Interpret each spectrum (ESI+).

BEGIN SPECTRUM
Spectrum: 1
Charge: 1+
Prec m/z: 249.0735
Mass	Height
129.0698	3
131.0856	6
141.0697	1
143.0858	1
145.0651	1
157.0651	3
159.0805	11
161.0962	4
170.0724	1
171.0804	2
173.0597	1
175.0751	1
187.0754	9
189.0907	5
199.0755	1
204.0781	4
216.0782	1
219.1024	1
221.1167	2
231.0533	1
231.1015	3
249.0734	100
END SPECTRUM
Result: No confident formula. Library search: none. Observed at 2.5 min.

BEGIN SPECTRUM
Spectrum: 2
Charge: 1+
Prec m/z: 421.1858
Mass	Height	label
107.0491	14	C7H7O+
123.0438	15	C7H7O2+
137.0602	20	C8H9O2+
147.0442	22	C9H7O2+
149.0596	12	C9H9O2+
153.0547	20	C8H9O3+
157.0655	19	C11H9O+
167.0340	16	C8H7O4+
167.0704	100	C9H11O3+
175.0755	87	C11H11O2+
181.0860	97	C10H13O3+
193.0861	17	C11H13O3+
219.0646	38	C12H11O4+
269.0806	11
271.0964	19	C16H15O4+
297.1114	11
301.1070	24	C17H17O5+
329.1376	14	C19H21O5+
346.1420	29	C19H22O6+•
347.1497	47	C19H23O6+
403.1393	15
421.1866	20	precursor
END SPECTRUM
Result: Ion C22H29O8+, likely [M+H]+ of C22H28O8; structure open. Confidence 0.83. Observed at 2.5 min.

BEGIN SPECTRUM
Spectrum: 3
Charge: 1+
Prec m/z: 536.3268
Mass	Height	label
73.0287	4	C3H5O2+
87.0441	100	C4H7O2+
89.0597	33	C4H9O2+
95.0490	3
113.0597	19	C6H9O2+
117.0912	4
131.0703	11	C6H11O3+
133.0856	16	C6H13O3+
175.0965	3
177.1117	3
181.0495	8	C9H9O4+
END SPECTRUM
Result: Ion C22H50NO13+, likely [M+NH4]+ of C22H46O13; structure open. Confidence 0.84. Observed at 2.6 min.

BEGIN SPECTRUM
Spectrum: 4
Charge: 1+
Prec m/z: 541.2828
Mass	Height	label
136.0913	6
151.0383	7	C8H7O3+
159.8666	6
523.2725	56	C22H44NaO12+
541.2823	100	precursor
END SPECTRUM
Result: Ion C22H46NaO13+, likely [M+Na]+ of C22H46O13; structure open. Another ion of the same compound would help confirm this. Confidence 0.78. Observed at 2.6 min.

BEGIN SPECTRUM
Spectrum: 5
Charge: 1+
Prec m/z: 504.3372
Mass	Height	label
87.0442	8	C4H7O2+
89.0598	100	C4H9O2+
131.0702	3
133.0859	74	C6H13O3+
177.1122	24	C8H17O4+
221.1385	3
459.2794	11	C20H43O11+
504.3377	5	precursor
END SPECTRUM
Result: Tentatively CCOCCOCCOCCOCCOCCOCCOCCOCCOCCOCCO (C22H46O11, [M+NH4]+). Likely class: Organooxygen compounds. Confidence 0.64. Observed at 2.6 min.
Candidates for C22H46O11 [M+NH4]+, with the chance of each: CCOCCOCCOCCOCCOCCOCCOCCOCCOCCOCCO 0.64; OCCOCCOCCOCCOCCCCOCCOCCOCCOCCOCCO 0.03; something else 0.33

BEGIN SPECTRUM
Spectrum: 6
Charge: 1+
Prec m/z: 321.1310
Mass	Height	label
65.0176	2
69.0339	3	C4H5O+
81.0340	2	C5H5O+
111.0807	2	C7H11O+
127.0387	4	C6H7O3+
139.0386	3	C7H7O3+
149.0957	2	C10H13O+
155.0338	13	C7H7O4+
163.8026	2
165.0927	2
205.0865	3	C12H13O3+
207.1015	5	C12H15O3+
223.0967	2	C12H15O4+
303.1192	4
321.1308	100	precursor
END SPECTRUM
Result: Best ion formula, uncertain: C15H22NaO6+. Confidence 0.75. Observed at 2.6 min.

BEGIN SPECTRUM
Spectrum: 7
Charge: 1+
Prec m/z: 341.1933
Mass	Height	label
60.0278	1
97.0719	1
109.0648	2	C7H9O+
111.0802	2	C7H11O+
116.0017	2
134.0124	2
137.0590	2	C8H9O2+
166.1245	1
228.0913	3
263.9919	1
267.1568	18	C13H24NaO4+
269.1171	8
270.1007	1
287.1277	1
313.0988	1
323.1886	4
341.1938	100	precursor
END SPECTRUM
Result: Best ion formula, uncertain: C16H30NaO6+. This scan alone may not settle the call. Confidence 0.82. Observed at 2.6 min.

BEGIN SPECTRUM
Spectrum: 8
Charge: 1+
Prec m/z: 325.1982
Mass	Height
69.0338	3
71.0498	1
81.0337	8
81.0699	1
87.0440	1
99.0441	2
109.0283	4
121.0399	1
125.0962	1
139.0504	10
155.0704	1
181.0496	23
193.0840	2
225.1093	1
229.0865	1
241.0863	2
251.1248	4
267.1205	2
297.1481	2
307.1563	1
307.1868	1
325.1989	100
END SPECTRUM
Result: Best ion formula, uncertain: C16H30NaO5+. This scan alone may not settle the call. Observed at 2.6 min.

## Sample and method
Source: Homo sapiens
Acquired on: Q Exactive
Run details: clinical group: Staphylococcus aureus device infection; extract: ethanol-water (1:1); method: C18 reverse phase, positive ESI, Q Exactive; treatment: bacteriophage therapy with antibiotics; time: day 7; material: skin swab
Data set: Bacteriophage
Tags: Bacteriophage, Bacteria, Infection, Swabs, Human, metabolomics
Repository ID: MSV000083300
